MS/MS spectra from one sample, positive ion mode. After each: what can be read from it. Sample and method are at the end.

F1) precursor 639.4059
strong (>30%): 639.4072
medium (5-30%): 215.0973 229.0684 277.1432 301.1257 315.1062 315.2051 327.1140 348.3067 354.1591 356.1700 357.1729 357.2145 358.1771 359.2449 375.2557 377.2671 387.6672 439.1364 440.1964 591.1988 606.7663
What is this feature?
[M+Na]+ of C33H60O10; a weak lead is Nonoxynol-9, CCCCCCCCCc1ccc(OCCOCCOCCOCCOCCOCCOCCOCCOCCO)cc1 or something close to it. This ion alone may not settle the call. It comes off at 6.7 min.

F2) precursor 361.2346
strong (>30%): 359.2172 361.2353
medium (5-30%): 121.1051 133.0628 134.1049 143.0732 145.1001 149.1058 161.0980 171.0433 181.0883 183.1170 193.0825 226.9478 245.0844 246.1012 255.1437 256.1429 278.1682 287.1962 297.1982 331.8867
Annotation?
Best ion formula, uncertain: C22H33O4+. This scan alone may not settle the call. It comes off at 6.3 min.

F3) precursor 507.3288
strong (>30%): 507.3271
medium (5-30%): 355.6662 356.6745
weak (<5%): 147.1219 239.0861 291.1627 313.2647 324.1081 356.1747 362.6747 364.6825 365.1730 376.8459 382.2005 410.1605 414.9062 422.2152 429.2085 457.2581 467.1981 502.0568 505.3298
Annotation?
Best ion formula, uncertain: C27H48NaO7+. This ion alone may not settle the call. It comes off at 6.8 min.

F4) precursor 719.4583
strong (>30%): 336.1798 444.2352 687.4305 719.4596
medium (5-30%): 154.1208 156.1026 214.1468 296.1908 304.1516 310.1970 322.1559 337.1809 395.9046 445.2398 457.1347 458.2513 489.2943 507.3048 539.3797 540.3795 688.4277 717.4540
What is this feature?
Likely formula C38H62N4O9 ([M+H]+, ion C38H63N4O9+). This scan alone may not settle the call. It comes off at 3.0 min.

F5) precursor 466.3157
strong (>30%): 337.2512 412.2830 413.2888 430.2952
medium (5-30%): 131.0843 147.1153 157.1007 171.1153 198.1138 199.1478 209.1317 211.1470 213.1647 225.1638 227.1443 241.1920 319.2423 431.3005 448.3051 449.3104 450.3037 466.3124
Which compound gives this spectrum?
Assigned ions: 448.3051 C26H42NO5+, 430.2952 C26H40NO4+, 412.2830 C26H38NO3+, 337.2512 C24H33O+, 319.2423 C24H31+, 213.1647 C16H21+. [M+H]+ of C26H43NO6, probably glycocholic acid, CC(CCC(=O)NCC(=O)O)C1CCC2C3C(O)CC4CC(O)CCC4(C)C3CC(O)C12C. Class: Steroids and steroid derivatives. It comes off at 3.2 min.
Candidates for C26H43NO6 [M+H]+, with the chance of each: glycocholic acid, CC(CCC(=O)NCC(=O)O)C1CCC2C3C(O)CC4CC(O)CCC4(C)C3CC(O)C12C: 0.88; none of these: 0.12

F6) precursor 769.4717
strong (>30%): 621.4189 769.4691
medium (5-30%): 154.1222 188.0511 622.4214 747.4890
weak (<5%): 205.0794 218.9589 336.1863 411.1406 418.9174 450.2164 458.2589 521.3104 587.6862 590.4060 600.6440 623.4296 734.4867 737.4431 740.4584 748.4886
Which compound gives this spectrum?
Likely Symplostatin 3, CCC(C)C(C(CC(=O)N1CCCC1C(OC)C(C)C(=O)OC(Cc1ccccc1)C(=O)O)OC)N(C)C(=O)C(NC(=O)C(C(C)C)N(C)C)C(C)C or a close isomer (C40H66N4O9, [M+Na]+). It comes off at 3.3 min.

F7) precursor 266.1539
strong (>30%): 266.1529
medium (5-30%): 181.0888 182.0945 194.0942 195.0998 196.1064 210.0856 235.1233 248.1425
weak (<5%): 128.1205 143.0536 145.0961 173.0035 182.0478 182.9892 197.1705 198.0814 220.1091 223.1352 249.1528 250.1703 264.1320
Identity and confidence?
Best ion formula, uncertain: C18H20NO+. It comes off at 2.9 min.

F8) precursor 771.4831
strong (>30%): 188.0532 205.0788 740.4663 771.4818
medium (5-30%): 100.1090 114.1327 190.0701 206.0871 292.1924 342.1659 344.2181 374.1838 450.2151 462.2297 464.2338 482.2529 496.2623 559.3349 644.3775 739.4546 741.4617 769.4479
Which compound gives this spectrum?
Likely formula C41H66N6O6S ([M+H]+, ion C41H67N6O6S+). This scan alone may not settle the call. It comes off at 3.0 min.
Candidates for C41H66N6O6S [M+H]+, with the chance of each: CCC(C)C(C(CC(=O)N1CCCC1C(OC)C(C)C(=O)NC(Cc1ccccc1)c1nccs1)OC)N(C)C(=O)C(NC(=O)C(NC)C(C)C)C(C)C: 0.28; CCC(C)C(C(CC(=O)N1CCCC1C(OC)C(C)C(=O)NC(Cc1ccccc1)c1nccs1)OC)N(C)C(=O)C(NC(=O)C(C)(C)CNC)C(C)C: 0.03; none of these: 0.69

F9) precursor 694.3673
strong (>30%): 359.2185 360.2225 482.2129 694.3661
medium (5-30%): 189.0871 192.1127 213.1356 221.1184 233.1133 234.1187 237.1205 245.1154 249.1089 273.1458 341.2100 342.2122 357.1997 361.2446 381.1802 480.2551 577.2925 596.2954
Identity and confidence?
[M+Na]+ of C36H53N3O9; a weak lead is palmyramide A, CCCC1OC(=O)C(C(C)C)N=C(O)C(C(C)C)N(C)C(=O)C2CCCN2C(=O)C(Cc2ccccc2)OC(=O)C(C)OC(=O)C1(C)C or something close to it. This scan alone may not settle the call. It comes off at 7.3 min.
Candidates for C36H53N3O9 [M+Na]+, with the chance of each: palmyramide A, CCCC1OC(=O)C(C(C)C)N=C(O)C(C(C)C)N(C)C(=O)C2CCCN2C(=O)C(Cc2ccccc2)OC(=O)C(C)OC(=O)C1(C)C: 0.27; none of these: 0.73

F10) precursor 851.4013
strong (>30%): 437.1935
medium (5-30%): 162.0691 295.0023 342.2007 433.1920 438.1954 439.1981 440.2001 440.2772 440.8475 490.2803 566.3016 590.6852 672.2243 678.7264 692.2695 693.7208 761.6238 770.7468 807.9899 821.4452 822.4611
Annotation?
Best ion formula, uncertain: C48H60NaO12+. This scan alone may not settle the call. It comes off at 4.3 min.

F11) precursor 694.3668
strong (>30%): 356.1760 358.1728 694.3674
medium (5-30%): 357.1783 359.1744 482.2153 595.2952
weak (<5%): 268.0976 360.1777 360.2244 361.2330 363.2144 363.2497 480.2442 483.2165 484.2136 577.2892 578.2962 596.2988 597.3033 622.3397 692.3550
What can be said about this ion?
[M+Na]+ of C36H53N3O9; a weak lead is palmyramide A, CCCC1OC(=O)C(C(C)C)N=C(O)C(C(C)C)N(C)C(=O)C2CCCN2C(=O)C(Cc2ccccc2)OC(=O)C(C)OC(=O)C1(C)C or something close to it. This scan alone may not settle the call. It comes off at 6.7 min.
Candidates for C36H53N3O9 [M+Na]+, with the chance of each: palmyramide A, CCCC1OC(=O)C(C(C)C)N=C(O)C(C(C)C)N(C)C(=O)C2CCCN2C(=O)C(Cc2ccccc2)OC(=O)C(C)OC(=O)C1(C)C: 0.27; none of these: 0.73

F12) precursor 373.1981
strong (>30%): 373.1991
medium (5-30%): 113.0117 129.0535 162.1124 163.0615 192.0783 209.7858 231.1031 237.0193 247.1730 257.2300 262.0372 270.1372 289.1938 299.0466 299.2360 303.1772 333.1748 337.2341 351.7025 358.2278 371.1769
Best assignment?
Best ion formula, uncertain: C20H30NaO5+. This scan alone may not settle the call. It comes off at 3.9 min.

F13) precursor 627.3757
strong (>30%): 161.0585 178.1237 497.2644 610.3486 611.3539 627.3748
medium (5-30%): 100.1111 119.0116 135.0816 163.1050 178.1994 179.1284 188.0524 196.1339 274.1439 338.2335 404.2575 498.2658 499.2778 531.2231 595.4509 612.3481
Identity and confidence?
Best ion formula, uncertain: C34H51N4O7+. It comes off at 3.2 min.
Candidates for C34H50N4O7 [M+H]+, with the chance of each: COc1ccc(CC(OC(=O)C(Cc2ccc(OC)cc2)N(C)C)C(=O)N(C)C(C(=O)N(C)C(C(N)=O)C(C)C)C(C)C)cc1: 0.14; none of these: 0.86

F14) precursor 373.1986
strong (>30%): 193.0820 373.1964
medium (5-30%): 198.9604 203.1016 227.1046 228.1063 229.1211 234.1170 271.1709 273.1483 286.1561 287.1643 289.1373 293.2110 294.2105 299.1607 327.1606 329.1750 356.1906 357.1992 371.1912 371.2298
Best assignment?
Best ion formula, uncertain: C20H30NaO5+. This scan alone may not settle the call. It comes off at 5.2 min.

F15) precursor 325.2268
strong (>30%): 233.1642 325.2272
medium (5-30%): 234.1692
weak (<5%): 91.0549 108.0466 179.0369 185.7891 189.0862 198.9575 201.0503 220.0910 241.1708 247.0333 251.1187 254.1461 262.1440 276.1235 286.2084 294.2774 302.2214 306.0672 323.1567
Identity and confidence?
[M]+ of C21H29N2O; best candidate, uncertain: Denatonium, CC[N+](CC)(CC(=O)Nc1c(C)cccc1C)Cc1ccccc1. It comes off at 2.9 min.
Candidates, with the chance of each: Denatonium, CC[N+](CC)(CC(=O)Nc1c(C)cccc1C)Cc1ccccc1 as [M]+: 0.58; Denatonium, CC[N+](CC)(CC([O-])=Nc1c(C)cccc1C)Cc1ccccc1 as [M+H]+: 0.04; none of these: 0.38

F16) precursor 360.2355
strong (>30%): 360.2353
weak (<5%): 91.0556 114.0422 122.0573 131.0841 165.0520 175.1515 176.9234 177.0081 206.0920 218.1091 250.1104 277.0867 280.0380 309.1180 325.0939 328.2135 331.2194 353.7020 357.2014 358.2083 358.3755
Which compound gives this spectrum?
Best ion formula, uncertain: C22H34NOS+. This scan alone may not settle the call. It comes off at 5.3 min.

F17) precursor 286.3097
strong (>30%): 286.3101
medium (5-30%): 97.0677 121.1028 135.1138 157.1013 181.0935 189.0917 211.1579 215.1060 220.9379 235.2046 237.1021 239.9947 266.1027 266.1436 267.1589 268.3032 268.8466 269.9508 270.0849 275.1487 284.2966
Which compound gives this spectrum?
Best ion formula, uncertain: C18H40NO+. This scan alone may not settle the call. It comes off at 6.5 min.

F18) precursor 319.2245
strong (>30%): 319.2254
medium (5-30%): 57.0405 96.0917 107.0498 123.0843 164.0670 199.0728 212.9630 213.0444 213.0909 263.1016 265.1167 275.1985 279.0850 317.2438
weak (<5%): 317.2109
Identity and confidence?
Best ion formula, uncertain: C20H31O3+. This scan alone may not settle the call. It comes off at 6.8 min.

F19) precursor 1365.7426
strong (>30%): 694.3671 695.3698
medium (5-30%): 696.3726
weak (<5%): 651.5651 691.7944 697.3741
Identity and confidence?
Best ion formula, uncertain: C72H106N6NaO18+. This ion alone may not settle the call. Some main peaks are unassigned, so the spectrum may be mixed. It comes off at 6.8 min.

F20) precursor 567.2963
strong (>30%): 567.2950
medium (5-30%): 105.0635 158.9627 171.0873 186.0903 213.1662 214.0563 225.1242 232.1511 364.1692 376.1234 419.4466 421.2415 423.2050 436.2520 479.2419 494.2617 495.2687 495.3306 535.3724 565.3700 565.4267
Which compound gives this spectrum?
Likely formula C34H38N4O4 ([M+H]+, ion C34H39N4O4+). Class: Tetrapyrroles and derivatives. This scan alone may not settle the call. It comes off at 7.2 min.

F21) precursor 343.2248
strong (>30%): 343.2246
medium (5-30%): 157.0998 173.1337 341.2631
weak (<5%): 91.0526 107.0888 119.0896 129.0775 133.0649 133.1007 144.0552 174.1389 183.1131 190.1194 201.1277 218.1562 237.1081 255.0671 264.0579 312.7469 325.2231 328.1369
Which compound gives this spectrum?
Best ion formula, uncertain: C20H32NaO3+. This ion alone may not settle the call. It comes off at 7.0 min.

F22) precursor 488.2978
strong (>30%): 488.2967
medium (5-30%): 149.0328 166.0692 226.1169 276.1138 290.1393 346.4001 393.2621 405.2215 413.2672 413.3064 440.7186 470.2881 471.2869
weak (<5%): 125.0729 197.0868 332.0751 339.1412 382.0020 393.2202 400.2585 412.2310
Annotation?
Best ion formula, uncertain: C26H43NNaO6+. It comes off at 3.2 min.

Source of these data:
Sample origin: Cyanobacteria
Instrument: maXis
Preparation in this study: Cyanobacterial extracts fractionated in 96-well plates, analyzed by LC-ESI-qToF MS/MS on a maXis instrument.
Method: LC-ESI-qToF MS/MS, maXis
Data set: Cyanobacteria
